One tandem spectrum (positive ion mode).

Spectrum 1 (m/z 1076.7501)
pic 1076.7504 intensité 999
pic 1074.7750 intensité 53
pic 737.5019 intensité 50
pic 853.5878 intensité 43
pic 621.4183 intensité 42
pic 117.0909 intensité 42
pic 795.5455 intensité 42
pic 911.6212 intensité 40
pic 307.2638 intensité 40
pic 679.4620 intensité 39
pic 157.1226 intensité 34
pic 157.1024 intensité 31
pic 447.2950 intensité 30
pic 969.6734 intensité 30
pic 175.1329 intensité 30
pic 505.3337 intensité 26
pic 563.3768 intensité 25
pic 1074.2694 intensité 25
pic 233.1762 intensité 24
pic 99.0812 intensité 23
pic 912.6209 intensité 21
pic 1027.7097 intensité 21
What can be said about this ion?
By mass alone: 157.1226 C9H17O2+, 99.0812 C6H11O+. It comes off at 12.5 min.

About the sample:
Source given for the study: food metagenome
Acquired on: maXis
Preparation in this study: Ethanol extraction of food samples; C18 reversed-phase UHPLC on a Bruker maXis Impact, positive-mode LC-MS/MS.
Food group: Grain_mixtures_zoo_foods_corn_base
Extract: ethanol
Method: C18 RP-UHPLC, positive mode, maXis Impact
Material: primate browse biscuit 57
Study: GFOP - Food - Plate15 grain
Tags: Global FoodOmics, GFOP, food, grain, metabolome, microbiome
